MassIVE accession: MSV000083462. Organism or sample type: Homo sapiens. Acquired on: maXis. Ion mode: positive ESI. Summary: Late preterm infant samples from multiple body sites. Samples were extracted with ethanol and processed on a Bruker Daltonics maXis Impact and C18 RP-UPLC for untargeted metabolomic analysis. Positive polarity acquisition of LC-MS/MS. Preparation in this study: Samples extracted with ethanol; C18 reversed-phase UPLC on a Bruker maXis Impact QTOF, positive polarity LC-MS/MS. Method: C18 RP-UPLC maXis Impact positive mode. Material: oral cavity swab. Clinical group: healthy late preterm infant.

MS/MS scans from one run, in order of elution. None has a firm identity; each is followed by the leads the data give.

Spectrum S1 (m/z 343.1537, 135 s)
185.0809|480[C9H13O4+]  181.0487|69[C9H9O4+]  164.0778|107  163.0749|943[C10H11O2+]  154.0609|90  153.0539|341[C8H9O3+]  125.0608|86[C7H9O2+]  106.0353|112  105.0330|999[C7H5O+]
Interpretation: Ion C20H23O5+, likely [M+H]+ of C20H22O5; structure open. Estimated probability 0.83.
Possible structures for C20H22O5 [M+H]+ (probability): Di(propylene glycol) dibenzoate, CC(COCC(C)OC(=O)c1ccccc1)OC(=O)c1ccccc1, p=0.30; 2-(2-benzoyloxypropoxy)propyl benzoate, CC(COC(=O)c1ccccc1)OCC(C)OC(=O)c1ccccc1, p=0.19; 3-(3-benzoyloxypropoxy)propyl benzoate, O=C(OCCCOCCCOC(=O)c1ccccc1)c1ccccc1, p=0.10; 2-(1-benzoyloxypropan-2-yloxy)propyl benzoate, CC(COC(=O)c1ccccc1)OC(C)COC(=O)c1ccccc1, p=0.06; other, p=0.35

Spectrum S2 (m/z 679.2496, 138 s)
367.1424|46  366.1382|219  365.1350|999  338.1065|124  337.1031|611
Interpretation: Ranked ion formulas (unconfirmed): C29H43O18+ 0.14.

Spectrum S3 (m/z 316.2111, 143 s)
150.0617|111  149.0591|999[C9H9O2+]  123.1157|49[C9H15+]  105.0327|348[C7H5O+]  102.0905|136[C5H12NO+]
Interpretation: Ion C16H30NO5+, likely [M+H]+ of C16H29NO5; structure open. A better scan would help confirm this. Estimated probability 0.83.
Possible structures for C16H29NO5 [M+H]+ (probability): COC(=O)CCC(=O)OCCN1C(C)(C)CC(O)CC1(C)C, p=0.09; CC1(C)CC(OC(=O)CCCC(=O)O)CC(C)(C)N1CCO (in silico), p=0.03; other, p=0.88

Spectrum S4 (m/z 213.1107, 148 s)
167.0673|91  151.1254|45  150.0616|88  149.0592|387[C9H9O2+]  106.0357|119  105.0331|999[C7H5O+]  95.0475|223[C6H7O+]  91.0545|54[C7H7+]  77.0381|80[C6H5+]
Interpretation: Ion C11H17O4+, likely [M+H]+ of C11H16O4; structure open. A better scan would help confirm this. Estimated probability 0.79.
Possible structures for C11H16O4 [M+H]+ (probability): 4-(3-hydroxypropyl)-2,6-dimethoxyphenol, COc1cc(CCCO)cc(OC)c1O, p=0.10; 2-[2-hydroxyethoxy(phenyl)methoxy]ethanol, OCCOC(OCCO)c1ccccc1, p=0.03; other, p=0.87

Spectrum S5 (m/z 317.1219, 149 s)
209.0802|45[C11H13O4+]  197.0800|139[C10H13O4+]  194.0564|152  182.0563|146  178.0618|68  167.0691|70[C9H11O3+]  150.0618|97  149.0591|999[C9H9O2+]  105.0327|337[C7H5O+]
Interpretation: Tentative composition C14H21O8+. The call may need more than this one scan. Estimated probability 0.53.

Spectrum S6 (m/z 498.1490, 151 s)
403.0888|59  351.0999|41  268.0697|67  259.0682|50  227.0901|75  209.0789|81  197.0791|69  194.0575|41  186.0831|77  185.0807|999[C9H13O4+]  154.0592|85  153.0536|150[C8H9O3+]  133.0482|58[C5H9O4+]  97.0285|47[C5H5O2+]
Interpretation: Tentative composition C19H29N3NaO9S+. This ion alone may not settle the call. Estimated probability 0.76.

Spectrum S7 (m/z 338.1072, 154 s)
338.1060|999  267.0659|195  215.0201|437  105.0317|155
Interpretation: Tentative composition C18H18NaO5+. What was isolated is the M+1 isotope of that ion.

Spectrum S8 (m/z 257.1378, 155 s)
197.0110|44  175.0758|43[C11H11O2+]  165.0887|87[C10H13O2+]  138.0622|56  137.0589|999[C8H9O2+]  137.0339|42  134.0692|52  133.0632|332[C9H9O+]  122.0347|74  105.0700|312[C8H9+]  105.0334|49[C7H5O+]  79.0559|43
Interpretation: [M+H]+ of C13H20O5; best candidate, uncertain: 2-[4-(3-Hydroxypropyl)-2-methoxyphenoxy]-1,3-propanediol, COc1cc(CCCO)ccc1OC(CO)CO. Estimated probability 0.62.
Possible structures for C13H20O5 [M+H]+ (probability): 2-[4-(3-Hydroxypropyl)-2-methoxyphenoxy]-1,3-propanediol, COc1cc(CCCO)ccc1OC(CO)CO, p=0.62; other, p=0.38

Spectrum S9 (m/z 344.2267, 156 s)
328.2110|51  327.2061|58  177.1124|126[C8H17O4+]  164.0779|110  163.0748|797[C10H11O2+]  153.0512|72  149.0588|52[C9H9O2+]  133.0852|365[C6H13O3+]  106.0363|95  105.0329|999[C7H5O+]  89.0584|588[C4H9O2+]
Interpretation: [M+NH4]+ of C14H30O8, probably heptaethylene glycol, OCCOCCOCCOCCOCCOCCOCCO. Estimated probability 0.88.
Possible structures for C14H30O8 [M+NH4]+ (probability): heptaethylene glycol, OCCOCCOCCOCCOCCOCCOCCO, p=0.88; other, p=0.12

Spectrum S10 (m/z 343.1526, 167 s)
215.0221|49  164.0782|102  163.0747|886[C10H11O2+]  107.0852|41[C8H11+]  106.0362|75  105.0325|999[C7H5O+]
Interpretation: [M+H]+ of C20H22O5; best candidate, uncertain: Di(propylene glycol) dibenzoate, CC(COCC(C)OC(=O)c1ccccc1)OC(=O)c1ccccc1. Estimated probability 0.60.
Possible structures for C20H22O5 [M+H]+ (probability): Di(propylene glycol) dibenzoate, CC(COCC(C)OC(=O)c1ccccc1)OC(=O)c1ccccc1, p=0.60; 2-(2-benzoyloxypropoxy)propyl benzoate, CC(COC(=O)c1ccccc1)OCC(C)OC(=O)c1ccccc1, p=0.11; 3-(3-benzoyloxypropoxy)propyl benzoate, O=C(OCCCOCCCOC(=O)c1ccccc1)c1ccccc1, p=0.10; 2-(1-benzoyloxypropan-2-yloxy)propyl benzoate, CC(COC(=O)c1ccccc1)OC(C)COC(=O)c1ccccc1, p=0.09; other, p=0.10

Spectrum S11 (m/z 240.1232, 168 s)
240.1220|302[C12H18NO4+ (precursor)]  215.0163|41  197.0110|51  163.0759|65[C10H11O2+]  127.0552|70  126.0536|999[C6H8NO2+]  111.0306|112  105.0339|271[C7H5O+]  99.0477|44  95.0491|97[C6H7O+]
Interpretation: Tentative composition C12H18NO4+. Estimated probability 0.62.

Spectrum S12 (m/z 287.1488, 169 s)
219.0880|65[C9H15O6+]  197.0092|77  195.1037|242  193.0838|104[C11H13O3+]  180.0763|105  168.0731|226  167.0695|999[C9H11O3+]  163.0752|316  155.0669|58  135.0792|155[C9H11O+]  133.0658|73[C9H9O+]  107.0495|656[C7H7O+]  93.0691|61[C7H9+]  84.9587|59
Interpretation: [M+H]+ of C14H22O6; best candidate, uncertain: COc1cc(CCCO)cc(OC)c1OC(CO)CO. Estimated probability 0.64.
Possible structures for C14H22O6 [M+H]+ (probability): COc1cc(CCCO)cc(OC)c1OC(CO)CO, p=0.64; other, p=0.36

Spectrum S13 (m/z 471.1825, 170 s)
471.1821|999[C20H32NaO11+ (precursor)]  441.1736|60[C19H30NaO10+]  287.0798|66  285.0614|51[C12H13O8+]  283.1483|86[C13H24NaO5+]  277.1014|61[C13H18NaO5+]  261.1065|98[C13H18NaO4+]  259.0774|83  235.0942|66  234.0837|333  233.0724|67  215.0219|55  149.0617|56  105.0342|56[C7H5O+]
Interpretation: Ion C20H32NaO11+, likely [M+Na]+ of C20H32O11; structure open. A better scan would help confirm this. Estimated probability 0.87.
Possible structures for C20H32O11 [M+Na]+ (probability): COc1cc(OC(CO)COC2OC(CO)C(O)C(O)C2O)c(OC)cc1CCCO, p=0.25; COc1cc(CCCO)cc(OC)c1OC(CO)COC1OC(CO)C(O)C(O)C1O (in silico), p=0.11; other, p=0.64

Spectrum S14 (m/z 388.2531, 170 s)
371.2297|57[C16H35O9+]  217.0757|51  215.0229|138  205.0878|43  177.1102|218[C8H17O4+]  139.0389|54[C7H7O3+]  133.0851|910[C6H13O3+]  89.0590|999[C4H9O2+]  87.0454|42[C4H7O2+]
Interpretation: [M+NH4]+ of C16H34O9, probably Octaethylene glycol, OCCOCCOCCOCCOCCOCCOCCOCCO. Class: Organooxygen compounds. Estimated probability 0.88.
Possible structures for C16H34O9 [M+NH4]+ (probability): Octaethylene glycol, OCCOCCOCCOCCOCCOCCOCCOCCO, p=0.88; other, p=0.12

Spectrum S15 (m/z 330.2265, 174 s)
150.0620|59  149.0591|999[C9H9O2+]  116.1065|107  105.0328|233[C7H5O+]
Interpretation: Tentative composition C17H32NO5+. The call may need more than this one scan. Estimated probability 0.52.

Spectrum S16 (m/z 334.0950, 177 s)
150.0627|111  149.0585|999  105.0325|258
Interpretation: Not annotated.

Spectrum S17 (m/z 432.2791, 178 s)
415.2531|107[C18H39O10+]  285.0685|50  283.1780|57  249.0659|153  231.0556|46  221.1395|106[C10H21O5+]  177.1107|321[C8H17O4+]  134.0888|76  133.0853|999[C6H13O3+]  105.0310|40  89.0587|796[C4H9O2+]  87.0423|43[C4H7O2+]
Interpretation: [M+NH4]+ of C18H38O10, probably Nonaethylene glycol, OCCOCCOCCOCCOCCOCCOCCOCCOCCO. Estimated probability 0.86.
Possible structures for C18H38O10 [M+NH4]+ (probability): Nonaethylene glycol, OCCOCCOCCOCCOCCOCCOCCOCCOCCO, p=0.86; other, p=0.14

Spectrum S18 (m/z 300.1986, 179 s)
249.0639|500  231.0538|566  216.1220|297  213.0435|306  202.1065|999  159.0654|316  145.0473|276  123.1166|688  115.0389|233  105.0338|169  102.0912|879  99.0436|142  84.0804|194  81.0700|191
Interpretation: Likely magnesium adduct ion: MgC12H31NO4Na+. Estimated probability 0.56.

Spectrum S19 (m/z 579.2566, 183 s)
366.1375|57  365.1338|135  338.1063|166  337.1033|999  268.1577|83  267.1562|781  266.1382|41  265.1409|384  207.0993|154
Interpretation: Tentative composition C29H35N6O7+. This ion alone may not settle the call. Estimated probability 0.53.

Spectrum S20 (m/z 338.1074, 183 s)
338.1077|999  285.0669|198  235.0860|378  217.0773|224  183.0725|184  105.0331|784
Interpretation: Ranked ion formulas (unconfirmed): C16H20NO5S+ 0.17.

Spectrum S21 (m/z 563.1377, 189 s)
563.1351|84[C24H28NaO14+ (precursor)]  338.1062|194  337.1030|999  251.1230|64[C12H20NaO4+]  249.1091|46  249.0742|124
Interpretation: Tentatively COc1cc(C(=O)OCC2OC(Oc3c(OC)cc(C(=O)O)cc3OC)C(O)C(O)C2O)cc(OC)c1O or a related isomer (C24H28O14, [M+Na]+). Class: Tannins. Estimated probability 0.51.
Possible structures for C24H28O14 [M+Na]+ (probability): COc1cc(C(=O)OCC2OC(Oc3c(OC)cc(C(=O)O)cc3OC)C(O)C(O)C2O)cc(OC)c1O, p=0.24; COc1cc(C(=O)OCC2OC(OC(=O)c3cc(OC)c(O)c(OC)c3)C(O)C(O)C2O)cc(OC)c1O, p=0.22; other, p=0.54

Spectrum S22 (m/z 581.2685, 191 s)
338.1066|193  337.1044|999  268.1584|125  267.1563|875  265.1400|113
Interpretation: Tentative composition C31H42NaO9+. A better scan would help confirm this. Estimated probability 0.74.

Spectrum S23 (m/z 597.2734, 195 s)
338.1062|226  337.1029|999  289.1644|99  283.1518|257  281.1335|140  253.1416|327  249.1114|180  236.1343|83  235.1322|441[C14H19O3+]  218.1224|79  217.1211|315  211.1306|152  207.1376|131[C13H19O2+]  193.1220|172[C12H17O2+]
Interpretation: Tentative composition C29H37N6O8+. A better scan would help confirm this. Estimated probability 0.70.

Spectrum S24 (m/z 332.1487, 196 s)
253.1212|41[C17H17O2+]  151.0750|48[C9H11O2+]  150.0634|103  149.0591|999[C9H9O2+]  137.0583|103[C8H9O2+]  105.0325|222[C7H5O+]
Interpretation: Tentatively Diethylene glycol dibenzoate, O=C(OCCOCCOC(=O)c1ccccc1)c1ccccc1 or a related isomer (C18H18O5, [M+NH4]+). Estimated probability 0.54.
Possible structures for C18H18O5 [M+NH4]+ (probability): Diethylene glycol dibenzoate, O=C(OCCOCCOC(=O)c1ccccc1)c1ccccc1, p=0.27; other, p=0.73

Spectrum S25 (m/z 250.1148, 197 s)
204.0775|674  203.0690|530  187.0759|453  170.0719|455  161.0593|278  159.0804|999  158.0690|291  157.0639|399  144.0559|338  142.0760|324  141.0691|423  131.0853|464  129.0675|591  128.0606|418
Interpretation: Tentative composition C14H17O4+. What was isolated is the M+1 isotope of that ion. Estimated probability 0.89.

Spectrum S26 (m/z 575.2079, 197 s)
575.2085|999[C27H36NaO12+ (precursor)]  572.3175|39  495.1524|29[C23H27O12+]  366.1355|50  365.1339|207[C20H22NaO5+]  338.1078|59  337.1038|371[C18H18NaO5+]  265.1420|50  262.1121|28  261.1080|91  251.1169|41  250.1136|50  249.1102|108  181.0497|75[C9H9O4+]
Interpretation: Likely Lyoniside, COc1cc(C2c3c(cc(OC)c(O)c3OC)CC(CO)C2COC2OCC(O)C(O)C2O)cc(OC)c1O or a close isomer (C27H36O12, [M+Na]+). A better scan would help confirm this. Estimated probability 0.74.
Possible structures for C27H36O12 [M+Na]+ (probability): Lyoniside, COc1cc(C2c3c(cc(OC)c(O)c3OC)CC(CO)C2COC2OCC(O)C(O)C2O)cc(OC)c1O, p=0.23; COc1cc(C2c3c(cc(OC)c(OC4OCC(O)C(O)C4O)c3OC)CC(CO)C2CO)cc(OC)c1O, p=0.04; other, p=0.73

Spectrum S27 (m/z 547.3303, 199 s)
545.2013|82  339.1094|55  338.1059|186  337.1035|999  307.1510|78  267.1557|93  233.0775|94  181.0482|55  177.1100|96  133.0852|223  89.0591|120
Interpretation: Composition C24H51O13+; not identified further. Much of the strong signal is not assigned to this ion.

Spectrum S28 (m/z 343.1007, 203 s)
299.0945|44  281.0798|43  215.0204|53  182.0518|142  181.0489|999[C9H9O4+]  164.0788|51  163.0744|707[C10H11O2+]  153.0526|62[C8H9O3+]  140.0461|81  105.0324|811[C7H5O+]
Interpretation: Tentatively COc1cc(C(=O)OCC2OC(O)C(O)C(O)C2O)cc(OC)c1O or a related isomer (C15H20O10, [M+H-H2O]+). Estimated probability 0.51.
Possible structures for C15H20O10 [M+H-H2O]+ (probability): COc1cc(C(=O)OCC2OC(O)C(O)C(O)C2O)cc(OC)c1O, p=0.42; Benzoic acid + 1O, 2MeO, O-Hex, COc1cc(C(=O)OC2OC(CO)C(O)C(O)C2O)cc(OC)c1O, p=0.08; COc1cc(C(=O)OC2C(O)OC(CO)C(O)C2O)cc(OC)c1O, p=0.03; COc1cc(C(=O)OC2C(O)C(O)OC(CO)C2O)cc(OC)c1O (in silico), p=0.03; other, p=0.44

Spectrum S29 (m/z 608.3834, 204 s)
591.3565|76[C26H55O14+]  365.1344|157  268.1597|129  267.1560|999[C15H23O4+]  177.1114|153[C8H17O4+]  133.0850|352[C6H13O3+]  89.0587|211[C4H9O2+]
Interpretation: [M+NH4]+ of C26H54O14, probably HO-PEG13-OH, OCCOCCOCCOCCOCCOCCOCCOCCOCCOCCOCCOCCOCCO. Estimated probability 0.72.
Possible structures for C26H54O14 [M+NH4]+ (probability): HO-PEG13-OH, OCCOCCOCCOCCOCCOCCOCCOCCOCCOCCOCCOCCOCCO, p=0.72; other, p=0.28
